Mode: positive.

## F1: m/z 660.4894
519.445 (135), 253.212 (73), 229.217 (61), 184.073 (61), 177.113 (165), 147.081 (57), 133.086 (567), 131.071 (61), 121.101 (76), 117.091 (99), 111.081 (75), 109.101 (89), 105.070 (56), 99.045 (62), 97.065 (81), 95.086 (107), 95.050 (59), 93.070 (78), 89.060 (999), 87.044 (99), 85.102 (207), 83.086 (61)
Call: [M+NH4]+ of C32H66O12; a weak lead is CCCCCCCCCCOCCOCCOCCOCCOCCOCCOCCOCCOCCOCCOCCO or something close to it. Likely class: Organooxygen compounds. (p = 0.51). tR 616 s.
Fragment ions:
- 229.217 C14H29O2+
- 177.113 C8H17O4+
- 147.081 C10H11O+
- 133.086 C6H13O3+
- 131.071 C6H11O3+
- 121.101 C9H13+
- 117.091 C6H13O2+
- 111.081 C7H11O+
- 109.101 C8H13+
- 105.070 C8H9+
- 99.045 C5H7O2+
- 97.065 C6H9O+
- 95.086 C7H11+
- 95.050 C6H7O+
- 93.070 C7H9+
- 89.060 C4H9O2+
- 87.044 C4H7O2+
- 85.102 C6H13+
- 83.086 C6H11+
Chance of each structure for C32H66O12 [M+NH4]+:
- CCCCCCCCCCOCCOCCOCCOCCOCCOCCOCCOCCOCCOCCOCCO 37%
- something else 63%

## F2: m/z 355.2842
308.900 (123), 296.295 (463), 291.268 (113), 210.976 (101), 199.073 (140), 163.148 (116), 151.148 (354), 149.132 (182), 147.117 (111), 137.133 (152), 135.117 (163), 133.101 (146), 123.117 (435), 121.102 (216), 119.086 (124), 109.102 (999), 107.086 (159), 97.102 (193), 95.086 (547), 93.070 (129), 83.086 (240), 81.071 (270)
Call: C21H39O4+; most likely C21H38O4 as [M+H]+. No structure assigned. (p = 0.84). tR 624 s.
Fragment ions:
- 291.268 C20H35O+
- 163.148 C12H19+
- 151.148 C11H19+
- 149.132 C11H17+
- 147.117 C11H15+
- 137.133 C10H17+
- 135.117 C10H15+
- 133.101 C10H13+
- 123.117 C9H15+
- 121.102 C9H13+
- 119.086 C9H11+
- 109.102 C8H13+
- 107.086 C8H11+
- 97.102 C7H13+
- 95.086 C7H11+
- 93.070 C7H9+
- 83.086 C6H11+
- 81.071 C6H9+

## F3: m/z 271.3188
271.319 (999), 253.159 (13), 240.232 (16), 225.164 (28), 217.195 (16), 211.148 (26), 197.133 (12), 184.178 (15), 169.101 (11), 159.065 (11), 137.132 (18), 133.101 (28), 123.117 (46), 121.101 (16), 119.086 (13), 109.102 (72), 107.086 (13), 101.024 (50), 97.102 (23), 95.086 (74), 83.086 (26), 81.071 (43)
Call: No formula scored well. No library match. tR 629 s.

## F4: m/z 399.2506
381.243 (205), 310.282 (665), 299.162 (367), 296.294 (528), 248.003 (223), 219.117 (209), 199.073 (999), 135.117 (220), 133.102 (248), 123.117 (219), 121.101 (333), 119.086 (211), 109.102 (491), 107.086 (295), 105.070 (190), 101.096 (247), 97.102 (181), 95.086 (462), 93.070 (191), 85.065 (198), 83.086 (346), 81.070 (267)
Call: Likely Tri(butoxyethyl)phosphate, CCCCOCCOP(=O)(OCCOCCCC)OCCOCCCC (C18H39O7P, [M+H]+). Likely class: Organic phosphoric acids and derivatives. A better scan would help confirm this. (p = 0.72). tR 632 s.
Fragment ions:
- 299.162 C12H28O6P+
- 199.073 C6H16O5P+
- 135.117 C10H15+
- 133.102 C10H13+
- 123.117 C9H15+
- 121.101 C9H13+
- 119.086 C9H11+
- 109.102 C8H13+
- 107.086 C8H11+
- 105.070 C8H9+
- 101.096 C6H13O+
- 97.102 C7H13+
- 95.086 C7H11+
- 93.070 C7H9+
- 85.065 C5H9O+
- 83.086 C6H11+
- 81.070 C6H9+
Chance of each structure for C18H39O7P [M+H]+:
- Tri(butoxyethyl)phosphate, CCCCOCCOP(=O)(OCCOCCCC)OCCOCCCC 72%
- tris(6-hydroxyhexyl) phosphate, O=P(OCCCCCCO)(OCCCCCCO)OCCCCCCO 8%
- tris[2-(2-methylpropoxy)ethyl] phosphate, CC(C)COCCOP(=O)(OCCOCC(C)C)OCCOCC(C)C 3%
- something else 17%

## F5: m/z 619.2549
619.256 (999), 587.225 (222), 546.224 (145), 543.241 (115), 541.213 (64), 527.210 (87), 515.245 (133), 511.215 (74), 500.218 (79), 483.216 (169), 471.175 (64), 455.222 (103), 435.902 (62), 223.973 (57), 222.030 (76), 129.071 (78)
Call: C36H35N4O6+; most likely C36H34N4O6 as [M+H]+. No structure assigned. A better scan would help confirm this. (p = 0.91). tR 681 s.
Fragment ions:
- 619.256 C36H35N4O6+ (precursor)
- 543.241 C34H31N4O3+
- 541.213 C35H29N2O4+
- 527.210 C33H27N4O3+
- 511.215 C33H27N4O2+
- 500.218 C29H30N3O5+
- 471.175 C34H21N3+•
- 129.071 C10H9+

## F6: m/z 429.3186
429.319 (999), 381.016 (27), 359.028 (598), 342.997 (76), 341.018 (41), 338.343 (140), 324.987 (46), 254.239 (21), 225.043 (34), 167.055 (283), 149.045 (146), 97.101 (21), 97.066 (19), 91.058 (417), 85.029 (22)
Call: Ion formula C22H46NaO6+; adduct and structure open. This ion alone may not settle the call. tR 687 s.

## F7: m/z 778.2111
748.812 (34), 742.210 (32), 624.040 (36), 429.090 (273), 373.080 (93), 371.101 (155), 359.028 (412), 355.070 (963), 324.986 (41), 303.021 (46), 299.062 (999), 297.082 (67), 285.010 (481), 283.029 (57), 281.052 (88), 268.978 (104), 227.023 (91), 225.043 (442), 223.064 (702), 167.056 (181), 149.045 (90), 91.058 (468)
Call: Reads as siloxane background ion. (p = 0.95). tR 691 s.

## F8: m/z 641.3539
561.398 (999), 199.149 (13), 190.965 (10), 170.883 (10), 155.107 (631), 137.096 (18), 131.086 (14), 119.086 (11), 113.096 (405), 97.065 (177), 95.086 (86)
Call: [M+Na]+ of C28H58O12S; a weak lead is CCCCCCCCCCCCOCCOCCOCCOCCOCCOCCOCCOCCOS(=O)(=O)O or something close to it. Likely class: Organic sulfuric acids and derivatives. This ion alone may not settle the call. (p = 0.67). tR 696 s.
Fragment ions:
- 561.398 C28H58NaO9+
- 155.107 C9H15O2+
- 113.096 C7H13O+
- 97.065 C6H9O+
- 95.086 C7H11+

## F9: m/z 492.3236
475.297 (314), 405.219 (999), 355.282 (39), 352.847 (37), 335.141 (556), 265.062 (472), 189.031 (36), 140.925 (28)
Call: Ion formula probably C28H47NO4P+. This ion alone may not settle the call. (p = 0.82). tR 709 s.
Fragment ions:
- 475.297 C28H44O4P+
- 405.219 C23H34O4P+
- 335.141 C18H24O4P+
- 265.062 C13H14O4P+

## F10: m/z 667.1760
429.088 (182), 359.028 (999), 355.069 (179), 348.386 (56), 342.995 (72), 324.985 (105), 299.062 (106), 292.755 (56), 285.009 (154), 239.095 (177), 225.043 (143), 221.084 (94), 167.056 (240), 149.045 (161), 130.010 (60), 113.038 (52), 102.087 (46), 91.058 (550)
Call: Reads as siloxane background ion. (p = 0.95). tR 714 s.

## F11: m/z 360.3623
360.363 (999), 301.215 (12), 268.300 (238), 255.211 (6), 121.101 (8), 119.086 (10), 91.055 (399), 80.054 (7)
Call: [M]+ of C25H46N; a weak lead is Cetalkonium, CCCCCCCCCCCCCCCC[N+](C)(C)Cc1ccccc1 or something close to it. Likely class: Benzene and substituted derivatives. (p = 0.67). tR 727 s.
Fragment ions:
- 360.363 C25H46N+ (precursor)
- 268.300 C18H38N+
- 91.055 C7H7+
Chance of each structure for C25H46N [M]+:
- Cetalkonium, CCCCCCCCCCCCCCCC[N+](C)(C)Cc1ccccc1 67%
- something else 33%

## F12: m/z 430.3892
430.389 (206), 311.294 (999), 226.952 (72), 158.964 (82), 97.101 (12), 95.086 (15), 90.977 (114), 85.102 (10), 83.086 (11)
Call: [M]+ of C25H52NO4; a weak lead is bis(2-hydroxyethyl)-methyl-(2-octadecanoyloxyethyl)azanium, CCCCCCCCCCCCCCCCCC(=O)OCC[N+](C)(CCO)CCO or something close to it. (p = 0.58). tR 730 s.
Fragment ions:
- 430.389 C25H52NO4+ (precursor)
- 311.294 C20H39O2+
Chance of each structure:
- bis(2-hydroxyethyl)-methyl-(2-octadecanoyloxyethyl)azanium, CCCCCCCCCCCCCCCCCC(=O)OCC[N+](C)(CCO)CCO as [M]+ 58%
- 2-(2-prop-2-enoxyethoxy)ethyl octadecanoate, C=CCOCCOCCOC(=O)CCCCCCCCCCCCCCCCC as [M+NH4]+ 4%
- 2-[2-[2-(methylamino)ethoxy]ethoxy]ethyl octadecanoate, CCCCCCCCCCCCCCCCCC(=O)OCCOCCOCCNC as [M+H]+ 3%
- something else 35%

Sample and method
Source given for the study: environmental samples
MS platform: Q Exactive
Preparation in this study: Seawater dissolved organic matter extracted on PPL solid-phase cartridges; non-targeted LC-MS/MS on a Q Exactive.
Sample metadata: material: seawater dissolved organic matter, PPL extract; setting: California Current Ecosystem, summer 2019; extract: PPL solid-phase extraction
Title: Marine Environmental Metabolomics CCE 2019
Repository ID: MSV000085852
